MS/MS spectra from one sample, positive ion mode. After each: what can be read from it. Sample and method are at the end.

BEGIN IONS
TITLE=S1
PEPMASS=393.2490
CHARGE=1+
86.097 157 C5H12N+
102.091 69 C5H12NO+
120.102 108 C5H14NO2+
161.060 999 C10H9O2+
162.063 54
232.133 56 C14H18NO2+
249.160 84 C14H21N2O2+
275.139 92 C15H19N2O3+
376.223 82 C20H30N3O4+
393.250 818 C20H33N4O4+ (precursor)
END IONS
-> Likely formula C20H32N4O4 ([M+H]+, ion C20H33N4O4+). Likely class: Cinnamic acids and derivatives. Estimated probability 0.81. It comes off at 203 s.
Candidates for C20H32N4O4 [M+H]+, with the chance of each: COc1ccc(C=CC(=O)NCCCCNC(=N)NCC(O)C(C)(C)O)cc1 (in silico): 0.15; not listed: 0.85

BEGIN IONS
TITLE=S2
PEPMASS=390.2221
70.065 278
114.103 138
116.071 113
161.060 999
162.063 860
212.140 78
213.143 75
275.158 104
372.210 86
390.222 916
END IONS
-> By mass alone: 116.071 C5H10NO2+, 114.103 C5H12N3+, 70.065 C4H8N+. No formula scored well. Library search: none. It comes off at 190 s.

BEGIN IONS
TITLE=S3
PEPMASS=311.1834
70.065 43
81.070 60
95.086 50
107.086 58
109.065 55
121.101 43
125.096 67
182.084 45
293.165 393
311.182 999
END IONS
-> By mass alone: 125.096 C8H13O+, 109.065 C7H9O+, 107.086 C8H11+, 95.086 C7H11+, 81.070 C6H9+, 70.065 C4H8N+. No formula scored well. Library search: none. It comes off at 196 s.

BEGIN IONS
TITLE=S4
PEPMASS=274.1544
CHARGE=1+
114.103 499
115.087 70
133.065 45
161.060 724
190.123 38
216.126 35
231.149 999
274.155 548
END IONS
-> Losses from the precursor: HNCO to 231.149. By mass alone: 115.087 C5H11N2O+, 114.103 C5H12N3+. Candidate ion formulas, none certain: C15H20N3O2+ (100% of fragment height). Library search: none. It comes off at 184 s.

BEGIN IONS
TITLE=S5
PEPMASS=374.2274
70.065 999 C4H8N+
71.069 229
86.097 121 C5H12N+
146.118 84 C7H16NO2+
161.060 164 C10H9O2+
162.063 107
196.145 63 C10H18N3O+
197.148 67
201.123 135 C9H17N2O3+
374.227 357 C17H32N3O6+ (precursor)
END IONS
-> Likely formula C17H31N3O6 ([M+H]+, ion C17H32N3O6+). A better scan would help confirm this. Estimated probability 0.83. It comes off at 201 s.

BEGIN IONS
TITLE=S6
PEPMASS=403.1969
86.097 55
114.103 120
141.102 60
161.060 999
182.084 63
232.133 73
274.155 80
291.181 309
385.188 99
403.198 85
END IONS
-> By mass alone: 141.102 C7H13N2O+, 114.103 C5H12N3+, 86.097 C5H12N+. Candidate ion formulas, none certain: C20H27N4O5+ (100% of fragment height). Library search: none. It comes off at 196 s.

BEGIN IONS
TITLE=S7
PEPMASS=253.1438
81.070 207 C6H9+
111.080 245 C7H11O+
119.086 136 C9H11+
121.101 128
133.101 140
165.091 173 C10H13O2+
177.127 830 C12H17O+
217.159 142
235.169 999
253.140 180
END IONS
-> Composition C14H21O4+; not identified further. Estimated probability 0.99. It comes off at 193 s.

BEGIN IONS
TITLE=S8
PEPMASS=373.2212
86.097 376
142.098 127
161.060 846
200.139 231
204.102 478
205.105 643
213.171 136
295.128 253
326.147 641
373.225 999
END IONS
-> By mass alone: 142.098 C6H12N3O+, 86.097 C5H12N+. No formula scored well. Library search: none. It comes off at 191 s.

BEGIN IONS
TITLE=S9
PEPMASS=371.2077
70.065 72 C4H8N+
98.060 270 C5H8NO+
114.103 93 C5H12N3+
133.065 42 C9H9O+
161.060 999 C10H9O2+
194.129 78 C10H16N3O+
231.149 45 C14H19N2O+
232.133 162 C14H18NO2+
274.155 62 C15H20N3O2+
371.208 323 C20H27N4O3+ (precursor)
END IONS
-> Likely formula C20H26N4O3 ([M+H]+, ion C20H27N4O3+). Estimated probability 0.86. It comes off at 199 s.

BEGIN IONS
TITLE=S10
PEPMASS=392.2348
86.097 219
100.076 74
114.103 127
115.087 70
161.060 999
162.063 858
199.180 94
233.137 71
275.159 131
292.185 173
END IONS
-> By mass alone: 115.087 C5H11N2O+, 114.103 C5H12N3+, 100.076 C5H10NO+, 86.097 C5H12N+. No formula scored well. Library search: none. It comes off at 198 s.

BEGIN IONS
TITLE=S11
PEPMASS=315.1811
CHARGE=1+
107.086 37
133.065 56 C9H9O+
138.103 126
142.123 346
155.129 271
161.060 999 C10H9O2+
181.109 41
213.066 48
297.184 37
315.182 508 C16H27O6+ (precursor)
END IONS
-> Ion formula probably C16H27O6+. A better scan would help confirm this. Estimated probability 0.77. It comes off at 199 s.

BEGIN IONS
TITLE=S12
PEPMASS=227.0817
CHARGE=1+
167.060 63 C11H7N2+
185.071 999 C11H9N2O+
213.066 552 C12H9N2O2+
227.082 753 C13H11N2O2+ (precursor)
END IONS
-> Tentatively methyl 9H-pyrido[3,4-b]indole-3-carboxylate, COC(=O)c1cc2c(cn1)[nH]c1ccccc12 (C13H10N2O2, [M+H]+). Estimated probability 0.63. It comes off at 199 s.
Candidates for C13H10N2O2 [M+H]+, with the chance of each: methyl 9H-pyrido[3,4-b]indole-3-carboxylate, COC(=O)c1cc2c(cn1)[nH]c1ccccc12: 0.63; COC(=O)c1nccc2c1[nH]c1ccccc12: 0.12; not listed: 0.25

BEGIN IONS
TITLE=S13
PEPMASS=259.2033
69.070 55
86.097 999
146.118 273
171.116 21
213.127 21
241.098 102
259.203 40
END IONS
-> By mass alone: 146.118 C7H16NO2+, 86.097 C5H12N+, 69.070 C5H9+. No formula scored well. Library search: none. It comes off at 185 s.

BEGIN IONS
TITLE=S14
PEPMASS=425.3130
70.065 507 C4H8N+
100.075 615 C5H10NO+
154.122 333 C9H16NO+
171.149 383 C9H19N2O+
270.218 522 C14H28N3O2+
324.265 533 C18H34N3O2+
365.291 546 C20H37N4O2+
383.301 999 C20H39N4O3+
397.139 963
425.313 621 C22H41N4O4+ (precursor)
END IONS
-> Ion formula probably C22H41N4O4+. A better scan would help confirm this. Estimated probability 0.76. It comes off at 188 s.

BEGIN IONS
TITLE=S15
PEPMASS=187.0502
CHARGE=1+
114.034 230
131.086 104
142.029 54
143.060 145 C9H7N2+
145.101 239
159.081 32
159.117 117
161.060 63
169.040 818
187.050 999 C10H7N2O2+ (precursor)
END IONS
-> Likely formula C10H6N2O2 ([M+H]+, ion C10H7N2O2+). Estimated probability 0.82. It comes off at 197 s.

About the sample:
Source given for the study: environmental samples
Mass spectrometer: Q Exactive
Method: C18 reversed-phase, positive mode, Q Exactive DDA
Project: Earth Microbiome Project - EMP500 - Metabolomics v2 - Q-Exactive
